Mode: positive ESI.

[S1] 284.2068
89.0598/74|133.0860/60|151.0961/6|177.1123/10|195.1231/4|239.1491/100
Losses from the precursor: C2H7N to 239.1491. Tentatively 3,6,9,12,15-Pentaoxaheptadecan-1-ol, CCOCCOCCOCCOCCOCCO (C12H26O6, [M+NH4]+). Class: Organooxygen compounds. Confidence 0.55. Elutes at 41 s.
Chance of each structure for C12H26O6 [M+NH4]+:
- 0.55 3,6,9,12,15-Pentaoxaheptadecan-1-ol, CCOCCOCCOCCOCCOCCO
- 0.45 none of these

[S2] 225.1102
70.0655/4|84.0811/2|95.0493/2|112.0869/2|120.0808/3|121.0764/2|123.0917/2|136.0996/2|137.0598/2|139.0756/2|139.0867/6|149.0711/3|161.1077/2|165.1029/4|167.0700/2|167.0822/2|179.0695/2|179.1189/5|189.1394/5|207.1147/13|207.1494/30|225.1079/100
Small ions: 167.0822 C8H11N2O2+, 165.1029 C9H13N2O+, 123.0917 C7H11N2+, 120.0808 C8H10N+, 70.0655 C4H8N+. Formula: undetermined. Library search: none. Elutes at 35 s.

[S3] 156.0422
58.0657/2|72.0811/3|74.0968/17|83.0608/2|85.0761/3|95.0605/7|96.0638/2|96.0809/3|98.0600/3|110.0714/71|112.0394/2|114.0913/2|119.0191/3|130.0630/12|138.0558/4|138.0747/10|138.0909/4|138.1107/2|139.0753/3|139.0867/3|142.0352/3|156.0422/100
Best ion formula, uncertain: C3H11NO4P+. The call may need more than this one scan. Elutes at 19 s.

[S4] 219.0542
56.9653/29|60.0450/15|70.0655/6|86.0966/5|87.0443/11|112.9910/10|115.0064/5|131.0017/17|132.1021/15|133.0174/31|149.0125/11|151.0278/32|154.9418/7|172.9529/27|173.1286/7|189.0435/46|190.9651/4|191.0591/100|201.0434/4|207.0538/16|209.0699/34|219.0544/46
Likely calcium adduct ion: CaC7H15O5+. Confidence 0.96. Elutes at 39 s.

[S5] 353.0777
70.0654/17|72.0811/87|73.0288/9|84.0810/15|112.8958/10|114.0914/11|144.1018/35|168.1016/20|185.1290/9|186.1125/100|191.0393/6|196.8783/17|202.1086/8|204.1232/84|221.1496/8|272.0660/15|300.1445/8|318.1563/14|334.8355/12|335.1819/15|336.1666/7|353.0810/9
Small ions: 144.1018 C7H14NO2+, 114.0914 C6H12NO+, 84.0810 C5H10N+, 72.0811 C4H10N+, 70.0654 C4H8N+. Possible markers: 84.0810 (lysine or pipecolate immonium), 70.0654 (proline immonium). Ranked ion formulas (unconfirmed): C13H18N2NaO6S+ (score 0.12, explains 70%). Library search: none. Elutes at 15 s.

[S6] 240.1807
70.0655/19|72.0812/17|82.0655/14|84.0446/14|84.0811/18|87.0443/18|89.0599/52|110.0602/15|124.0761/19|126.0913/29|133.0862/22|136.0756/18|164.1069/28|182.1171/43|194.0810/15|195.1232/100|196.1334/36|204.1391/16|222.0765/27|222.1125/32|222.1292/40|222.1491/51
Losses from the precursor: C2H7N to 195.1232. The ion is C10H26NO5+. A better scan would help confirm this. Elutes at 30 s.

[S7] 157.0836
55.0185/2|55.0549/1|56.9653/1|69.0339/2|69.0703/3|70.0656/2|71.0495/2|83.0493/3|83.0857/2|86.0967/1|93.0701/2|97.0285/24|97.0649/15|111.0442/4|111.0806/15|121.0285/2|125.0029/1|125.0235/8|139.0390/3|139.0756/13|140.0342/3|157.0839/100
Small ions: 111.0442 C6H7O2+, 97.0285 C5H5O2+, 83.0493 C5H7O+. Formula: undetermined. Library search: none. Elutes at 30 s.

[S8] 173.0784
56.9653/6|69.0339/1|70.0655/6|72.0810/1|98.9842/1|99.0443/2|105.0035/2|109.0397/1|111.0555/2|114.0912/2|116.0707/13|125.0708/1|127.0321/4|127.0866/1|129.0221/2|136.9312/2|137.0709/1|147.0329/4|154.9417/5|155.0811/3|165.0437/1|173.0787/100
Small ions: 127.0866 C6H11N2O+, 116.0707 C5H10NO2+, 111.0555 C5H7N2O+, 99.0443 C5H7O2+, 70.0655 C4H8N+. Possible markers: 70.0655 (proline immonium). Formula: undetermined. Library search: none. Elutes at 24 s.

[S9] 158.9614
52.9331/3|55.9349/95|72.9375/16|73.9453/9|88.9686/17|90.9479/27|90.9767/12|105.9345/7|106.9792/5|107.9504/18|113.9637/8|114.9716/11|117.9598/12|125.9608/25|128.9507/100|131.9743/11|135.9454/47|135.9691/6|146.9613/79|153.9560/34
Likely inorganic or metal-containing ion. Confidence 0.80. Elutes at 5 s.

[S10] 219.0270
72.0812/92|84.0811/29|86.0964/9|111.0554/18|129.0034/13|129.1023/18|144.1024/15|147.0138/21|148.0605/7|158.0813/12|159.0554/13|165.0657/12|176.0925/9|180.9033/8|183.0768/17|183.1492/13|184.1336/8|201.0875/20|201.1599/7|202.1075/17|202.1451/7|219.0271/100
Small ions: 111.0554 C5H7N2O+. Formula: undetermined. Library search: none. Elutes at 16 s.

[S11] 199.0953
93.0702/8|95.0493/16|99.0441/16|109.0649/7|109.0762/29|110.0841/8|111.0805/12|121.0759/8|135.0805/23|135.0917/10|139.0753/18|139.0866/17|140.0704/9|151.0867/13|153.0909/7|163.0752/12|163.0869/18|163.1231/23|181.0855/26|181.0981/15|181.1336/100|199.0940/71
Losses from the precursor: H2O to 181.0855, 2 H2O to 163.0752, C2H4O2 to 139.0753, CH2O2 + H2O to 135.0805. Small ions: 139.0866 C7H11N2O+, 135.0805 C9H11O+, 109.0762 C6H9N2+, 99.0441 C5H7O2+, 95.0493 C6H7O+. Formula: undetermined. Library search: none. Elutes at 32 s.

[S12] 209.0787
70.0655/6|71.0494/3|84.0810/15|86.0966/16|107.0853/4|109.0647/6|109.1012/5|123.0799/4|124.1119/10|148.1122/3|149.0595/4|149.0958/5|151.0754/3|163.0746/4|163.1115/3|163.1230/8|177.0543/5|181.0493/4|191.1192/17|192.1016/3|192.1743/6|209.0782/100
Small ions: 109.1012 C8H13+, 109.0647 C7H9O+, 107.0853 C8H11+, 71.0494 C4H7O+, 70.0655 C4H8N+. Possible markers: 70.0655 (proline immonium). Formula: undetermined. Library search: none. Elutes at 42 s.

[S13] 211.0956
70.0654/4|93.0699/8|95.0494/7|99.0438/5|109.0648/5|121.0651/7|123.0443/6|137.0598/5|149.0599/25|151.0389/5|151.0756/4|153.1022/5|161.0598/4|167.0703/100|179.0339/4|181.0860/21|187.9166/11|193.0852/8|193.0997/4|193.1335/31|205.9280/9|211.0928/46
Losses from the precursor: CH2O to 181.0860. Best ion formula, uncertain: C11H15O4+. Another ion of the same compound would help confirm this. Confidence 0.80. Elutes at 38 s.

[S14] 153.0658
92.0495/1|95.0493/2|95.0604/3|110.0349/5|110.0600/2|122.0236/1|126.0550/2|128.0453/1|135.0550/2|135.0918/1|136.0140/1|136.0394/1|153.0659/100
Losses from the precursor: NH3 to 136.0394, H2O to 135.0550, HCN to 126.0550, HNCO to 110.0600. The ion is C7H9N2O2+. Confidence 1.00. Elutes at 24 s.

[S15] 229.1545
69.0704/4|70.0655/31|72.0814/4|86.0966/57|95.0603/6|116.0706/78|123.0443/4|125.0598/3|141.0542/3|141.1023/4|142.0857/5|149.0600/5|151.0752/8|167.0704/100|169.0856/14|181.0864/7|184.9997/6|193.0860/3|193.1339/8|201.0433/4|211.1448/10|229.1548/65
C11H21N2O3+; most likely C11H20N2O3 as [M+H]+. No structure assigned. Confidence 0.94. Elutes at 39 s.

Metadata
Sample origin: Homo sapiens
Mass spectrometer: Q Exactive
Preparation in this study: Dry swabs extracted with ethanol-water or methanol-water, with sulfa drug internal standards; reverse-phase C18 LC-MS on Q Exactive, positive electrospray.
Time: day 24
Extract: methanol-water (4:1)
Treatment: bacteriophage therapy with antibiotics
Material: saliva swab
Clinical group: Staphylococcus aureus device infection
Method: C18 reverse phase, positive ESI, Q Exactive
Dataset: Bacteriophage
Keywords: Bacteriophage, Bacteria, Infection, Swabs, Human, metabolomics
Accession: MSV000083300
